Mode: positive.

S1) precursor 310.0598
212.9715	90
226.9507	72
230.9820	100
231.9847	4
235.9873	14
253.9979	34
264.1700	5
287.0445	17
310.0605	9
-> Reads as inorganic or metal-containing ion. tR 291 s.

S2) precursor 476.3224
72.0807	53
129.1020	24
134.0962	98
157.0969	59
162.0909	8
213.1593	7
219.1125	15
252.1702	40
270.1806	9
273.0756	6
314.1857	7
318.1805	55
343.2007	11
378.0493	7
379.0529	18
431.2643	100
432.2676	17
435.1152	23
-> Mass differences fit C2H7N to 431.2643. Small ions: 157.0969 C7H13N2O2+, 134.0962 C9H12N+, 129.1020 C6H13N2O+, 72.0807 C4H10N+. Tentative formulas, best first: C25H42N5O4+, score 0.12. tR 294 s.

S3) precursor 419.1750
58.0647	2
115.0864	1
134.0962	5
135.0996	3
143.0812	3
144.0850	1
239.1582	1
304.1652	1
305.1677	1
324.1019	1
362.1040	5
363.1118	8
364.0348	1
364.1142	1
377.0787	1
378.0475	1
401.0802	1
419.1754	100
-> Mass differences fit C4H8 to 363.1118. Small ions: 143.0812 C6H11N2O2+, 134.0962 C9H12N+, 115.0864 C5H11N2O+, 58.0647 C3H8N+. tR 289 s.

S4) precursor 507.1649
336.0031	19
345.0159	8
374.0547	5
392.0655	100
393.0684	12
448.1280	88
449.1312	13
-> Unknown. tR 290 s.

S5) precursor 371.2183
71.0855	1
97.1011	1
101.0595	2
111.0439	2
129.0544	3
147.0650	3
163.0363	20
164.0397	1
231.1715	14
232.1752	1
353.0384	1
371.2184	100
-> Likely formula C21H32O4 ([M+Na]+, ion C21H32NaO4+). tR 289 s.
Fragment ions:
- 71.0855 C5H11+
- 97.1011 C7H13+
- 101.0595 C5H9O2+
- 111.0439 C6H7O2+
- 129.0544 C6H9O3+
- 147.0650 C6H11O4+
- 163.0363 C7H8NaO3+
- 231.1715 C14H24NaO+
- 371.2184 precursor
Structure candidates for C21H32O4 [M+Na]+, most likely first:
- ACTG toxin B, CC(C)=CCC=C(C)C1CCC(C)(O)C1CC1=C(O)CCC(O)C1=O: 0.04
- CC(C)=CCCC(C)C1(O)CCC2(C)OC3=C(CC21)C(=O)C(O)CC3: 0.04
- Tricycloalternarene I, CC(C)=CCCC(C)(O)C1CCC2(C)OC3=C(CC12)C(=O)C(O)CC3: 0.04
- something else: 0.88

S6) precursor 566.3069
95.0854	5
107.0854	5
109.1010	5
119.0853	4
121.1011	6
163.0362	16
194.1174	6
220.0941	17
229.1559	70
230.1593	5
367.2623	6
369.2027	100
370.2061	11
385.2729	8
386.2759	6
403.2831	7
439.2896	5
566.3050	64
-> Small ions: 121.1011 C9H13+, 109.1010 C8H13+, 95.0854 C7H11+. tR 294 s.

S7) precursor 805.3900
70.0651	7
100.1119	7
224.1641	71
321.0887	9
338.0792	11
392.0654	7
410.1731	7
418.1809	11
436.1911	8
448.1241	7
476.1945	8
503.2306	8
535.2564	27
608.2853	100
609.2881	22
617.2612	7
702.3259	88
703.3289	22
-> Small ions: 100.1119 C6H14N+, 70.0651 C4H8N+. tR 289 s.

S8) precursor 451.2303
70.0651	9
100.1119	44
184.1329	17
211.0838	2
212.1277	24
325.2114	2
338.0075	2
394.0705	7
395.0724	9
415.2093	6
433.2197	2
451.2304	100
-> Mass differences fit 2 H2O to 415.2093. Small ions: 100.1119 C6H14N+, 70.0651 C4H8N+. tR 292 s.

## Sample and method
Source: Alternaria
Instrument: Q Exactive
Run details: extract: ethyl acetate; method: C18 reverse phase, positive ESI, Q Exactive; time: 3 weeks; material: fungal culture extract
Project: Chemical and Genetic Fungal Diversity
